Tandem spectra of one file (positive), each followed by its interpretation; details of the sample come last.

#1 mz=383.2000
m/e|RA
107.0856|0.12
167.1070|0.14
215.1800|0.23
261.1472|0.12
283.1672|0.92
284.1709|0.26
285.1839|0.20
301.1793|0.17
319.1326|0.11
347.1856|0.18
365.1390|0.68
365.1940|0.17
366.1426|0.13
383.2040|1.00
By mass alone: 107.0856 C8H11+. No formula scored well. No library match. Elutes at 3.1 min.

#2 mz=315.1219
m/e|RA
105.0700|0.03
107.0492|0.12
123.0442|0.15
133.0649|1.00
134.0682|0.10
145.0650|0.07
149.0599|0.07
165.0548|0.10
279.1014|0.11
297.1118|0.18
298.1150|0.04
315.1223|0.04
Neutral losses: H2O to 297.1118, 2 H2O to 279.1014. Peaks explained: 297.1118 C18H17O4+, 133.0649 C9H9O+. Tentatively 6-Hydroxyenterolactone, O=C1OCC(Cc2cccc(O)c2)C1Cc1cc(O)ccc1O or a related isomer (C18H18O5, [M+H]+). Estimated probability 0.52. Elutes at 3.1 min.
Possible structures for C18H18O5 [M+H]+ (probability): 5-Hydroxyenterolactone, O=C1OCC(Cc2cccc(O)c2)C1Cc1cc(O)cc(O)c1 26%; 4'-Hydroxyenterolactone, O=C1OCC(Cc2ccc(O)c(O)c2)C1Cc1cccc(O)c1 10%; 4-Hydroxyenterolactone, O=C1OCC(Cc2cccc(O)c2)C1Cc1ccc(O)c(O)c1 8%; 6'-Hydroxyenterolactone, O=C1OCC(Cc2cc(O)ccc2O)C1Cc1cccc(O)c1 4%; 6-Hydroxyenterolactone, O=C1OCC(Cc2cccc(O)c2)C1Cc1cc(O)ccc1O 4%; none of these 48%

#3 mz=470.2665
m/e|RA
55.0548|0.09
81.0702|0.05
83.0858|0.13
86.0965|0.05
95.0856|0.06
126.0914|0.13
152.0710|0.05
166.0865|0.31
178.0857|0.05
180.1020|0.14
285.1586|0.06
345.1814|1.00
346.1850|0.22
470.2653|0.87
By mass alone: 95.0856 C7H11+, 83.0858 C6H11+, 81.0702 C6H9+, 55.0548 C4H7+. No formula scored well. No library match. Elutes at 3.1 min.

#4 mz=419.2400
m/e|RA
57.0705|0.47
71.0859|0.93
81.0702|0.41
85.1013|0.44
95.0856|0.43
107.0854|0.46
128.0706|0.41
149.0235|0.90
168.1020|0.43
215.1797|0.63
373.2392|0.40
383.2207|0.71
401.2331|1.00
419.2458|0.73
Neutral losses: 2 H2O to 383.2207. Composition C24H35O6+; not identified further. A better scan would help confirm this. Estimated probability 0.96. Elutes at 3.1 min.

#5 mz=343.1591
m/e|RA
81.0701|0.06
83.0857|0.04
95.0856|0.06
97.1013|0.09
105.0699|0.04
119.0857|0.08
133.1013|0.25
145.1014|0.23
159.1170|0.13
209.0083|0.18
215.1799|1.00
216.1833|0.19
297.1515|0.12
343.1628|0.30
By mass alone: 159.1170 C12H15+, 145.1014 C11H13+, 133.1013 C10H13+, 119.0857 C9H11+, 97.1013 C7H13+. No formula scored well. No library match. Elutes at 3.1 min.

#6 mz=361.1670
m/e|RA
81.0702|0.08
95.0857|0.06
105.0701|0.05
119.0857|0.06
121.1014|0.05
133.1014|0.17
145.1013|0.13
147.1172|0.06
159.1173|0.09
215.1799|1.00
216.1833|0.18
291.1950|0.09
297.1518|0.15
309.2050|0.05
Neutral losses: CH2O2 + H2O to 297.1518. Peaks explained: 215.1799 C16H23+, 159.1173 C12H15+, 145.1013 C11H13+, 133.1014 C10H13+. Ion formula probably C20H25O6+. Estimated probability 0.74. Elutes at 3.1 min.

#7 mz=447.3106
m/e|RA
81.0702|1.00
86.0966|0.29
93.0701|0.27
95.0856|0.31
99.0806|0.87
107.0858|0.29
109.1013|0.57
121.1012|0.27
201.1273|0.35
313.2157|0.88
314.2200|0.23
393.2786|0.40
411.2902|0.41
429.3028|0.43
Neutral losses: H2O to 429.3028, 2 H2O to 411.2902, 3 H2O to 393.2786. By mass alone: 109.1013 C8H13+, 107.0858 C8H11+, 95.0856 C7H11+, 86.0966 C5H12N+, 81.0702 C6H9+. No formula scored well. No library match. Elutes at 3.1 min.

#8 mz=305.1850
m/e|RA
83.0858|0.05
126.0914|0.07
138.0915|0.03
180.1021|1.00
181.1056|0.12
Ion formula probably C17H25N2O3+. A better scan would help confirm this. Estimated probability 0.71. Elutes at 3.1 min.

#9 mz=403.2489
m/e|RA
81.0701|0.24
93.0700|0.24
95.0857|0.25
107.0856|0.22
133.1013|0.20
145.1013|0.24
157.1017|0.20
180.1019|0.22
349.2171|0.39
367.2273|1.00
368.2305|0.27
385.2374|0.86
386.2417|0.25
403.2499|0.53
Neutral losses: H2O to 385.2374, 2 H2O to 367.2273, 3 H2O to 349.2171. By mass alone: 145.1013 C11H13+, 107.0856 C8H11+, 95.0857 C7H11+, 93.0700 C7H9+, 81.0701 C6H9+. No formula scored well. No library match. Elutes at 3.1 min.

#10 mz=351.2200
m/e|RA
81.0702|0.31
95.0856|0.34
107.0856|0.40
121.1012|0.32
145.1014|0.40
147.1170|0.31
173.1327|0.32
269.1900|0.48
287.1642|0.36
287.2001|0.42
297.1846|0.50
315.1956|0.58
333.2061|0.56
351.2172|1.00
By mass alone: 173.1327 C13H17+, 145.1014 C11H13+, 107.0856 C8H11+, 95.0856 C7H11+, 81.0702 C6H9+. No formula scored well. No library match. Elutes at 3.1 min.

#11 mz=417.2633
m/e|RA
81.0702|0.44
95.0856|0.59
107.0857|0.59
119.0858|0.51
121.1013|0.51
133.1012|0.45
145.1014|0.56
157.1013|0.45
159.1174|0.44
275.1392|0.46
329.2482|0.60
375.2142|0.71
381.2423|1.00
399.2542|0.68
Neutral losses: H2O to 399.2542, 2 H2O to 381.2423. Composition C25H37O5+; not identified further. A better scan would help confirm this. Estimated probability 0.97. Elutes at 3.1 min.

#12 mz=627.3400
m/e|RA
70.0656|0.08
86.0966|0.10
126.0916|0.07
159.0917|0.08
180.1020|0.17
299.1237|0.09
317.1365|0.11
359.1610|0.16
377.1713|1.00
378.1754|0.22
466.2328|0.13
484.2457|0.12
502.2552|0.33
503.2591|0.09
Ion formula probably C33H47N4O8+. Estimated probability 0.63. Elutes at 3.1 min.

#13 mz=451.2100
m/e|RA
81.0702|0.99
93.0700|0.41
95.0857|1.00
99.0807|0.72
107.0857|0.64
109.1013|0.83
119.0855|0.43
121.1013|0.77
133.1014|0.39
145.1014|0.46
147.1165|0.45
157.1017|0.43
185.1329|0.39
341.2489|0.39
By mass alone: 145.1014 C11H13+, 109.1013 C8H13+, 107.0857 C8H11+, 95.0857 C7H11+, 81.0702 C6H9+. No formula scored well. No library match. Elutes at 3.2 min.

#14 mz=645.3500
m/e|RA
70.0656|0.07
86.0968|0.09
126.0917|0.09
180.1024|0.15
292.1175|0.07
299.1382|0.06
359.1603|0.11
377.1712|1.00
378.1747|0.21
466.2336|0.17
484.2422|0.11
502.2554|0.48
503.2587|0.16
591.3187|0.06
C33H49N4O9+; most likely C33H48N4O9 as [M+H]+. No structure assigned. Estimated probability 0.76. Elutes at 3.2 min.

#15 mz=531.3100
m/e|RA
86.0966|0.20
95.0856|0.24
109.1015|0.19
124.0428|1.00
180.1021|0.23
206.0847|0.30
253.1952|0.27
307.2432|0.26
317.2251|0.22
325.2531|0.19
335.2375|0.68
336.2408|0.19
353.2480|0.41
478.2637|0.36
Fragment formulas: 478.2637 C26H40NO5S+, 253.1952 C19H25+, 206.0847 C8H16NO3S+, 180.1021 C10H14NO2+, 124.0428 C3H10NO2S+, 95.0856 C7H11+. Tentatively CC(C=CC(=O)NCCS(=O)(=O)O)C1CCC2C3C(O)C(O)C4CC(O)CCC4(C)C3CCC12C or a related isomer (C26H43NO7S, [M+NH4]+). Class: Steroids and steroid derivatives. Estimated probability 0.58. Elutes at 3.2 min.
Possible structures for C26H43NO7S [M+NH4]+ (probability): CC(C=CC(=O)NCCS(=O)(=O)O)C1CCC2C3C(O)C(O)C4CC(O)CCC4(C)C3CCC12C 43%; none of these 57%

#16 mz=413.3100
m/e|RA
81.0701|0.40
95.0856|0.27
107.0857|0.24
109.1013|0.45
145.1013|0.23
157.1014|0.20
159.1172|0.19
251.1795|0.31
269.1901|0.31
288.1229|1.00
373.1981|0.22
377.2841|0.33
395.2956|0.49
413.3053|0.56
By mass alone: 145.1013 C11H13+, 109.1013 C8H13+, 107.0857 C8H11+, 95.0856 C7H11+, 81.0701 C6H9+. No formula scored well. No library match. Elutes at 3.2 min.

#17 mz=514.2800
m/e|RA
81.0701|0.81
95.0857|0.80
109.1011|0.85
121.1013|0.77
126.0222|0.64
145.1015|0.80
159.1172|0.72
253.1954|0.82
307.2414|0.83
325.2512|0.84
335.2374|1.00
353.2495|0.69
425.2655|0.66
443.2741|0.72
C26H44NO7S+; most likely C26H43NO7S as [M+H]+. No structure assigned. A better scan would help confirm this. Estimated probability 0.86. Elutes at 3.2 min.
Possible structures for C26H43NO7S [M+H]+ (probability): CC(=CCC(=O)NCCS(=O)(=O)O)C1CCC2C3C(O)C(O)C4CC(O)CCC4(C)C3CCC12C (in silico) 16%; none of these 84%

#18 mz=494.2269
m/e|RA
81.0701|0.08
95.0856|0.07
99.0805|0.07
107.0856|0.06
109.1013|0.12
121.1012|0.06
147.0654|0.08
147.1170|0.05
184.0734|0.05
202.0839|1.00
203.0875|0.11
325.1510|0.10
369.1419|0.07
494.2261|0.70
By mass alone: 147.1170 C11H15+, 109.1013 C8H13+, 107.0856 C8H11+, 95.0856 C7H11+, 81.0701 C6H9+. No formula scored well. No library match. Elutes at 3.2 min.

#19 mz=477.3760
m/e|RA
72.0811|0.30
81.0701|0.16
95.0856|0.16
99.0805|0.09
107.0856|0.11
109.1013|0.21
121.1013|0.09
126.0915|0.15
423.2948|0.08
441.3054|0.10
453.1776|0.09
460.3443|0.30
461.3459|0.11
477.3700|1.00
By mass alone: 109.1013 C8H13+, 107.0856 C8H11+, 95.0856 C7H11+, 81.0701 C6H9+, 72.0811 C4H10N+. No formula scored well. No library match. Elutes at 3.2 min.

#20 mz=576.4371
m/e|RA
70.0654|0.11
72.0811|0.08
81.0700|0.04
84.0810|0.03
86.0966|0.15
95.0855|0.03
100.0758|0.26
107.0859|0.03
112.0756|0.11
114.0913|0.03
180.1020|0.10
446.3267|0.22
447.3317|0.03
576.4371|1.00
Fragment formulas: 446.3267 C27H44NO4+, 100.0758 C5H10NO+. C33H58N3O5+; most likely C33H57N3O5 as [M+H]+. No structure assigned. Estimated probability 0.71. Elutes at 3.2 min.
Possible structures for C33H57N3O5 [M+H]+ (probability): CC(=O)NCCCCNCCCNC(=O)CCC(C)C1CCC2C3C(O)CC4CC(O)CCC4(C)C3CC(=O)C12C (in silico) 7%; CC(=O)NCCCNCCCCNC(=O)CCC(C)C1CCC2C3C(O)CC4CC(O)CCC4(C)C3CC(=O)C12C (in silico) 3%; none of these 90%

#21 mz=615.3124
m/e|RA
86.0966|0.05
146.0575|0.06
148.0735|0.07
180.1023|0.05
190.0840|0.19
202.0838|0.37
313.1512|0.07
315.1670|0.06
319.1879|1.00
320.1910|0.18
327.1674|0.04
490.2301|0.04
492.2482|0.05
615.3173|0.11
Fragments: 490.2301 C26H33N3NaO5+, 190.0840 C9H13NNaO2+, 180.1023 C10H14NO2+, 148.0735 C7H11NNaO+, 146.0575 C7H9NNaO+, 86.0966 C5H12N+. C33H44N4NaO6+; most likely C33H44N4O6 as [M+Na]+. No structure assigned. Estimated probability 0.85. Elutes at 3.2 min.
Possible structures for C33H44N4O6 [M+Na]+ (probability): Urobilinogen, CCC1=C(C)C(Cc2[nH]c(Cc3[nH]c(CC4NC(=O)C(C)=C4CC)c(C)c3CCC(=O)O)c(CCC(=O)O)c2C)NC1=O 50%; CCC1=C(C)C(Cc2[nH]c(Cc3[nH]c(CC4NC(=O)C(CC)=C4C)c(C)c3CCC(=O)O)c(CCC(=O)O)c2C)NC1=O 6%; none of these 44%

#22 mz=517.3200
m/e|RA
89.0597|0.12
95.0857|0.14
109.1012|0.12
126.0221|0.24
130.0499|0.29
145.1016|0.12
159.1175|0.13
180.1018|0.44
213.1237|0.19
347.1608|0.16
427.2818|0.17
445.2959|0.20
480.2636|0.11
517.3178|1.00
By mass alone: 159.1175 C12H15+, 145.1016 C11H13+, 130.0499 C5H8NO3+, 95.0857 C7H11+, 89.0597 C4H9O2+. No formula scored well. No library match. Elutes at 3.2 min.

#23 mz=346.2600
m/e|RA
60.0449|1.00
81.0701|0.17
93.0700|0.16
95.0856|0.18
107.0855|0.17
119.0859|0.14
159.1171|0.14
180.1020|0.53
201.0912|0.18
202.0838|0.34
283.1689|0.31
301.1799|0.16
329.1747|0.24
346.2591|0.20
Ion formula probably C18H36NO5+. A better scan would help confirm this. Estimated probability 0.87. Elutes at 3.2 min.

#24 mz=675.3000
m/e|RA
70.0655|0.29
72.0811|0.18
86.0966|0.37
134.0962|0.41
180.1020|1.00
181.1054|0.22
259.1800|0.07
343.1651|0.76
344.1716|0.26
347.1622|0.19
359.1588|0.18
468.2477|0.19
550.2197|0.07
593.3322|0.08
By mass alone: 134.0962 C9H12N+, 86.0966 C5H12N+, 72.0811 C4H10N+, 70.0655 C4H8N+. Ranked ion formulas (unconfirmed): C37H47N4O4S2+ 0.09. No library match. Elutes at 3.2 min.

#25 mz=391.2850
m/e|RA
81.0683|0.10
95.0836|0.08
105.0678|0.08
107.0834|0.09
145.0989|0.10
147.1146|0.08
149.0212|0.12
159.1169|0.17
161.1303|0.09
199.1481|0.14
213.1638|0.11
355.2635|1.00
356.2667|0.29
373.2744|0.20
Neutral losses: H2O to 373.2744, 2 H2O to 355.2635. C24H39O4+; most likely C24H38O4 as [M+H]+. No structure assigned. A better scan would help confirm this. Estimated probability 0.76. Elutes at 3.2 min.
Possible structures for C24H38O4 [M+H]+ (probability): CC(CCC(=O)O)C1CCC2C3CC(=O)C4CC(O)CCC4(C)C3CCC12C 8%; 3beta,7beta-Dihydroxychol-5-en-24-oic Acid, CC(CCC(=O)O)C1CCC2C3C(O)C=C4CC(O)CCC4(C)C3CCC12C 5%; none of these 87%

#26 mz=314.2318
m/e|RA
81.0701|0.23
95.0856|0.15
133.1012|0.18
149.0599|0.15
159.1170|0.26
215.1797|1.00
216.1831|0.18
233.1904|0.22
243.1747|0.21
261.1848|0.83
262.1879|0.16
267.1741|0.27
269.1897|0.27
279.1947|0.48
Neutral losses: H2O + NH3 to 279.1947. Fragment formulas: 279.1947 C17H27O3+, 261.1848 C17H25O2+, 233.1904 C16H25O+, 215.1797 C16H23+, 159.1170 C12H15+, 81.0701 C6H9+. C17H32NO4+; most likely C17H28O4 as [M+NH4]+. No structure assigned. Estimated probability 0.87. Elutes at 3.2 min.

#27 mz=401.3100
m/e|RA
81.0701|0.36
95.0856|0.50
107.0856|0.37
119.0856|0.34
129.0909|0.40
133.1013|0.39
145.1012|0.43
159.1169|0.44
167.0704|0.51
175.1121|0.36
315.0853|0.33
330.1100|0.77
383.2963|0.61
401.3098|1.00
By mass alone: 159.1169 C12H15+, 145.1012 C11H13+, 133.1013 C10H13+, 107.0856 C8H11+, 95.0856 C7H11+. No formula scored well. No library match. Elutes at 3.3 min.

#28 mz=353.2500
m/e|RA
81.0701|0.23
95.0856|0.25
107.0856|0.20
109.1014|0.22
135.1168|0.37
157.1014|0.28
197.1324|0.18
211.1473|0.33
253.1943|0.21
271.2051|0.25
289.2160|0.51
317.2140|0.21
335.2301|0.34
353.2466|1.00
Ion formula probably C24H33O2+. A better scan would help confirm this. Estimated probability 0.72. Elutes at 3.3 min.

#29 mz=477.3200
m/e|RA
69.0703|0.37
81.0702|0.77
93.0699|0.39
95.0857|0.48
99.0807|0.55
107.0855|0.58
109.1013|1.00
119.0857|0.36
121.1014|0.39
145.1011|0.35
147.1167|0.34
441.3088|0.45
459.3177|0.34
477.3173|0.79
By mass alone: 109.1013 C8H13+, 107.0855 C8H11+, 95.0857 C7H11+, 93.0699 C7H9+, 81.0702 C6H9+. Ranked ion formulas (unconfirmed): C28H45O6+ 0.46. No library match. Elutes at 3.3 min.

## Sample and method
Sample origin: Rattus norvegicus
Acquired on: Q Exactive
Material: feces
Study: ONR RatStudy
Keywords: Sleep Deprivation
